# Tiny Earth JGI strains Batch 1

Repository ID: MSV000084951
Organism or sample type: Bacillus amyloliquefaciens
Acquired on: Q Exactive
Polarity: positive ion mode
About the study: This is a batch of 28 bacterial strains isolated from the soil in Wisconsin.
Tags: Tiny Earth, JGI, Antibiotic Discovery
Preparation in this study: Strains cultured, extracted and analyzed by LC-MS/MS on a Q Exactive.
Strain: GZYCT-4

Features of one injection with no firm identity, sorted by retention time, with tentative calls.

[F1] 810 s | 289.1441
106.087 (100), 207.118 (80, C16H15+), 131.086 (77, C10H11+), 117.071 (62, C9H9+), 167.086 (52, C13H11+), 88.077 (50), 129.070 (48, C10H9+), 169.102 (43, C13H13+), 155.086 (41, C12H11+), 91.055 (41, C7H7+), 179.087 (39, C14H11+), 79.055 (39, C6H7+), 157.102 (38, C12H13+), 57.071 (32, C4H9+)
Call: Likely formula C17H20O4 ([M+H]+, ion C17H21O4+). Estimated probability 0.73.

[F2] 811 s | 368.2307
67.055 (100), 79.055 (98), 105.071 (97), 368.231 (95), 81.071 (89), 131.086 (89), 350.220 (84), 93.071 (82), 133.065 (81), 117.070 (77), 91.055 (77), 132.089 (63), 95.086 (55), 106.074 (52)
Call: Composition C24H31O3+; not identified further. The selected precursor is its M+1 isotope peak. Estimated probability 0.98.

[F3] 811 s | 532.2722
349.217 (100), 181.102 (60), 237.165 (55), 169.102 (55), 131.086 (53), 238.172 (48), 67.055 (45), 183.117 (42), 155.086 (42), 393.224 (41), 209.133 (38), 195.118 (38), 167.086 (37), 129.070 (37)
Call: Ranked ion formulas (unconfirmed): C29H39FNO7+ (86% of fragment height); C32H38NO6+ (86% of fragment height). If C29H39FNO7+: fragments: 393.224 C26H30FO2+, 349.217 C24H29O2+, 209.133 C16H17+, 195.118 C15H15+, 183.117 C14H15+, 181.102 C14H13+, 169.102 C13H13+, 167.086 C13H11+, 155.086 C12H11+, 131.086 C10H11+, 129.070 C10H9+, 67.055 C5H7+. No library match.

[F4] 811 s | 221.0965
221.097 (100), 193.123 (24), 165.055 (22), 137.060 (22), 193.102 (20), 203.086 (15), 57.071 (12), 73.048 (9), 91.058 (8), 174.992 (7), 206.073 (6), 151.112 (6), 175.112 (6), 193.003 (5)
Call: Tentative composition C16H13O+.

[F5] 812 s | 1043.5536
1043.555 (100, C48H75N12O14+ (precursor)), 1026.527 (73, C48H72N11O14+), 184.207 (66, C12H26N+), 136.076 (59, C8H10NO+), 212.103 (46, C9H14N3O3+), 1009.502 (43), 638.390 (31), 278.114 (27, C13H16N3O4+), 209.190 (24, C14H25O+), 313.249 (23, C17H33N2O3+), 1025.545 (22, C48H73N12O13+), 271.239 (22, C15H31N2O2+), 167.082 (22, C8H11N2O2+), 295.239 (19, C17H31N2O2+)
Call: Tentatively Iturin A, CC(C)CCCCCCCCC1CC(=O)NC(CC(N)=O)C(=O)NC(Cc2ccc(O)cc2)C(=O)NC(CC(N)=O)C(=O)NC(CCC(N)=O)C(=O)N2CCCC2C(=O)NC(CC(N)=O)C(=O)NC(CO)C(=O)N1 or a related isomer (C48H74N12O14, [M+H]+). Estimated probability 0.52.

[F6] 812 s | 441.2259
441.226 (100, C24H34NaO6+ (precursor)), 247.095 (14, C12H16NaO4+), 397.200 (14, C22H30NaO5+), 281.149 (2), 275.091 (1, C13H16NaO5+), 70.066 (1), 284.920 (1), 392.226 (1), 100.078 (1), 145.102 (1, C11H13+), 58.917 (1), 96.061 (1), 56.003 (1), 83.968 (1)
Call: Tentative composition C24H34NaO6+. Estimated probability 0.84.

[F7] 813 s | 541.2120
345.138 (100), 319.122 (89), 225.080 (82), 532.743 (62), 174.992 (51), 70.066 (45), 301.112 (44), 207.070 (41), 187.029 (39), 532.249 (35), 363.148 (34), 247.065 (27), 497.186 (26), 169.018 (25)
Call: No confident formula. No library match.

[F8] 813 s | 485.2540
131.086 (100, C10H11+), 349.217 (82, C24H29O2+), 129.070 (76, C10H9+), 97.102 (76, C7H13+), 181.102 (65, C14H13+), 169.102 (63, C13H13+), 155.086 (57, C12H11+), 367.228 (56, C24H31O3+), 157.102 (55, C12H13+), 167.086 (53, C13H11+), 117.070 (48, C9H9+), 207.118 (46, C16H15+), 143.086 (43, C11H11+), 95.086 (39, C7H11+)
Call: Tentative composition C28H37O7+. Estimated probability 0.77.

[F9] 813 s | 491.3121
70.066 (100, C4H8N+), 253.160 (47, C18H21O+), 342.207 (38, C21H28NO3+), 384.255 (34, C24H34NO3+), 211.149 (32, C16H19+), 225.164 (30, C17H21+), 90.056 (23, C3H8NO2+), 184.134 (20, C10H18NO2+), 84.082 (18, C5H10N+), 157.102 (18, C12H13+), 270.186 (14, C18H24NO+), 235.149 (13, C18H19+), 359.234 (12, C21H31N2O3+), 183.117 (10, C14H15+)
Call: Tentative composition C27H43N2O6+. Estimated probability 0.76.

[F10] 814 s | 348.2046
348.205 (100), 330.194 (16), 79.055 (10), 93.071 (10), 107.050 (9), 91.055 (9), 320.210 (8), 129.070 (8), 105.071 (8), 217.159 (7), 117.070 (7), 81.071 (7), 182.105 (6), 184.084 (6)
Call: Losses from the precursor: H2O to 330.194, CO to 320.210. Low-mass fragments fit 129.070 C10H9+, 117.070 C9H9+, 107.050 C7H7O+, 105.071 C8H9+, 91.055 C7H7+, 81.071 C6H9+. Often a marker: 91.055 (benzyl or tropylium); isomers are possible. No confident formula. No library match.

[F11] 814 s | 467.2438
349.217 (100, C24H29O2+), 155.086 (88, C12H11+), 167.086 (72, C13H11+), 221.097 (71, C16H13O+), 129.070 (63, C10H9+), 193.102 (59, C15H13+), 181.102 (48, C14H13+), 169.101 (38, C13H13+), 237.164 (36, C18H21+), 117.070 (36, C9H9+), 207.117 (34, C16H15+), 195.117 (33, C15H15+), 105.071 (31, C8H9+), 157.102 (30, C12H13+)
Call: Tentative composition C28H35O6+. Estimated probability 0.76.

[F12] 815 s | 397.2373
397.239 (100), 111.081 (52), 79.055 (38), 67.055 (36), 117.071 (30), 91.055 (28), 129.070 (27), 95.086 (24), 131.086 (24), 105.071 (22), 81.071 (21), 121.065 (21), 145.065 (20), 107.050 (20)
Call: Low-mass fragments fit 131.086 C10H11+, 129.070 C10H9+, 121.065 C8H9O+, 117.071 C9H9+, 111.081 C7H11O+, 107.050 C7H7O+, 105.071 C8H9+, 95.086 C7H11+, 91.055 C7H7+, 81.071 C6H9+. Often a marker: 91.055 (benzyl or tropylium); isomers are possible. No confident formula. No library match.

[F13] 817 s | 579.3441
182.118 (100, C10H16NO2+), 135.045 (48, C8H7O2+), 70.066 (40, C4H8N+), 68.050 (39, C4H6N+), 145.102 (36, C11H13+), 239.144 (32, C17H19O+), 136.113 (27, C9H14N+), 119.086 (25, C9H11+), 221.133 (25, C17H17+), 267.139 (21, C18H19O2+), 169.102 (19, C13H13+), 225.128 (18, C16H17O+), 164.108 (17, C10H14NO+), 109.066 (17, C7H9O+)
Call: Tentative composition C34H47N2O6+. Estimated probability 0.81.

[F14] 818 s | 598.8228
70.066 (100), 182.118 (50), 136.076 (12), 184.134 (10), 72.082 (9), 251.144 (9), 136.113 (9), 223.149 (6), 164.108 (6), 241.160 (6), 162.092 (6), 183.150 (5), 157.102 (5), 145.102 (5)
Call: Low-mass fragments fit 164.108 C10H14NO+, 157.102 C12H13+, 136.113 C9H14N+, 136.076 C8H10NO+. No confident formula. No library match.

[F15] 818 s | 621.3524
621.352 (100, C34H50N2NaO7+ (precursor)), 398.232 (19, C22H33NNaO4+), 440.241 (11, C24H35NNaO5+), 204.100 (4, C10H15NNaO2+), 603.340 (4), 248.018 (2, C9H7NNaO6+), 246.017 (2), 133.992 (2), 244.218 (2), 430.786 (2), 96.966 (2), 71.042 (2), 67.063 (2), 219.939 (2)
Call: Tentative composition C34H50N2NaO7+. This ion alone may not settle the call. Estimated probability 0.58.

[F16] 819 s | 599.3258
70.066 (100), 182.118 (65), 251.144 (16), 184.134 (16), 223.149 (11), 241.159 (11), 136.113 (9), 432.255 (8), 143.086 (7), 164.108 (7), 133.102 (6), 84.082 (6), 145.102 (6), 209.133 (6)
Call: Low-mass fragments fit 164.108 C10H14NO+, 145.102 C11H13+, 143.086 C11H11+, 136.113 C9H14N+, 133.102 C10H13+, 84.082 C5H10N+. No confident formula. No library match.

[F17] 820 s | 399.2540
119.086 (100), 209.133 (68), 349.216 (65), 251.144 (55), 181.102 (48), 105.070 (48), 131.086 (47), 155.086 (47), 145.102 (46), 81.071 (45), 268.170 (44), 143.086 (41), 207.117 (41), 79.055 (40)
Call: Low-mass fragments fit 155.086 C12H11+, 145.102 C11H13+, 143.086 C11H11+, 131.086 C10H11+, 119.086 C9H11+, 105.070 C8H9+, 81.071 C6H9+, 79.055 C6H7+. No confident formula. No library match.

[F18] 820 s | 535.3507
198.222 (100, C13H28N+), 182.082 (27, C9H12NO3+), 535.350 (19, C28H47N4O6+ (precursor)), 275.103 (18, C14H15N2O4+), 157.061 (16, C6H9N2O3+), 233.093 (13, C12H13N2O3+), 136.076 (11, C8H10NO+), 165.055 (9, C9H9O3+), 87.056 (8, C3H7N2O+), 188.071 (8, C11H10NO2+), 262.072 (6, C13H12NO5+), 279.099 (6, C13H15N2O5+), 303.098 (4), 338.135 (4)
Call: Tentative composition C28H47N4O6+. Estimated probability 0.58.

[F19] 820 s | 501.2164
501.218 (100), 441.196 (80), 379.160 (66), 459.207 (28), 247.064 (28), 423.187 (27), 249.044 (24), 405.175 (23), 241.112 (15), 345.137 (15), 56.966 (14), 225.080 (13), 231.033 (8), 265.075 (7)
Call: Losses from the precursor: C2H2O to 459.207, C2H4O2 to 441.196. Ranked ion formulas (unconfirmed): C24H37O9S+ (89% of fragment height). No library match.

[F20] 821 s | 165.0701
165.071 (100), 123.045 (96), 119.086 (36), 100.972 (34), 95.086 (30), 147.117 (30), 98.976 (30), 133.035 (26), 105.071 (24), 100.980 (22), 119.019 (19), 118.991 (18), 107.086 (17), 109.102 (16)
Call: No confident formula. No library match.

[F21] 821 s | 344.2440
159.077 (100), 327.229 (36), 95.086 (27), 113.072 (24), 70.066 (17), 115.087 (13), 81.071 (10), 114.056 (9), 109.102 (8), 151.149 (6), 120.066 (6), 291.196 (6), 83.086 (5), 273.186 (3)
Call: Tentative composition C18H34NO5+. Some main peaks are unassigned, so the spectrum may be mixed.

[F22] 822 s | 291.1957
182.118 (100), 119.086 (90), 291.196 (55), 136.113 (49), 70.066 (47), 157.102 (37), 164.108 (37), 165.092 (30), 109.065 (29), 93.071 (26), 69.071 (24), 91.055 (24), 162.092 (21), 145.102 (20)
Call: Low-mass fragments fit 157.102 C12H13+, 145.102 C11H13+, 119.086 C9H11+, 109.065 C7H9O+, 93.071 C7H9+, 91.055 C7H7+. Often a marker: 91.055 (benzyl or tropylium); isomers are possible. No confident formula. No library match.

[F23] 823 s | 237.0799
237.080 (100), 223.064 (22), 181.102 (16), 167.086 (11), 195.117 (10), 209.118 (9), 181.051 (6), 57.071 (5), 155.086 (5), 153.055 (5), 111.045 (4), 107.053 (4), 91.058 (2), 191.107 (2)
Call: Low-mass fragments fit 155.086 C12H11+. No confident formula. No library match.

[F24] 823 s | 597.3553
182.118 (100, C10H16NO2+), 215.144 (47, C15H19O+), 157.102 (35, C12H13+), 70.066 (28, C4H8N+), 119.086 (25, C9H11+), 197.133 (23, C15H17+), 136.113 (19, C9H14N+), 133.102 (18, C10H13+), 145.102 (18, C11H13+), 164.107 (17, C10H14NO+), 267.139 (15, C18H19O2+), 165.092 (13, C10H13O2+), 239.144 (13, C17H19O+), 147.081 (12, C10H11O+)
Call: Tentative composition C34H49N2O7+. Estimated probability 0.63.

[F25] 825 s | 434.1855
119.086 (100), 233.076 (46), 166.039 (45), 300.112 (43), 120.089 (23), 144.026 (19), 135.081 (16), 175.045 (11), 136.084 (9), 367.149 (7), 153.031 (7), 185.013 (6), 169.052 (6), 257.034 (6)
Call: Low-mass fragments fit 169.052 C9H5N4+, 135.081 C9H11O+, 119.086 C9H11+. No confident formula. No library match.

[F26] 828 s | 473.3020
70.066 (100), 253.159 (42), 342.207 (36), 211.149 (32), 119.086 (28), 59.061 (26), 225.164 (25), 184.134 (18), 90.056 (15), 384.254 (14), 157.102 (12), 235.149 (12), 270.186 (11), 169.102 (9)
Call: Low-mass fragments fit 169.102 C13H13+, 157.102 C12H13+, 119.086 C9H11+, 90.056 C3H8NO2+. No confident formula. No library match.

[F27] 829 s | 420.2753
231.125 (100, C11H19O5+), 374.162 (81), 105.071 (62, C8H9+), 129.070 (60, C10H9+), 117.070 (59, C9H9+), 133.102 (57, C10H13+), 183.081 (57, C13H11O+), 155.086 (43, C12H11+), 349.217 (42, C24H29O2+), 79.055 (42, C6H7+), 171.117 (41, C13H15+), 91.055 (39, C7H7+), 93.071 (32, C7H9+), 201.092 (32, C13H13O2+)
Call: Tentatively Macrolactin A, CC1CCCC=CC=CC(O)CC(O)CC=CC=CC(O)CC=CC=CC(=O)O1 or a related isomer (C24H34O5, [M+NH4]+). Estimated probability 0.50.
Ranked candidates for C24H34O5 [M+NH4]+: 27% Macrolactin A, CC1CCCC=CC=CC(O)CC(O)CC=CC=CC(O)CC=CC=CC(=O)O1; 5% Macrolactin G, CC1CCCC=CC=CC(O)CC(O)CC=CC(O)C=CCC=CC=CC(=O)O1; 3% Macrolactin L, CC1CCCC(O)C=CC2C(O)CC(O)CC2C=CC=CCC=CC=CC(=O)O1; 65% something else

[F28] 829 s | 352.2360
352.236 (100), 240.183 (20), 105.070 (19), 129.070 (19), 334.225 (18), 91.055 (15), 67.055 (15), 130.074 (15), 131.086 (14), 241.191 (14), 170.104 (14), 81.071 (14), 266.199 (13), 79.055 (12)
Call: Losses from the precursor: H2O to 334.225. Low-mass fragments fit 170.104 C6H12N5O+, 131.086 C10H11+, 129.070 C10H9+, 105.070 C8H9+, 91.055 C7H7+, 79.055 C6H7+. Often a marker: 91.055 (benzyl or tropylium); isomers are possible. No confident formula. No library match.

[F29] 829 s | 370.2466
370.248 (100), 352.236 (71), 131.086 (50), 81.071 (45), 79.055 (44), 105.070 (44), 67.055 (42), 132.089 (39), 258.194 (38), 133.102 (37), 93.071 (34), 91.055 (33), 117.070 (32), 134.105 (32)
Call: Losses from the precursor: H2O to 352.236. Low-mass fragments fit 133.102 C10H13+, 131.086 C10H11+, 117.070 C9H9+, 105.070 C8H9+, 93.071 C7H9+, 91.055 C7H7+, 79.055 C6H7+. Often a marker: 91.055 (benzyl or tropylium); isomers are possible. No confident formula. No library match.
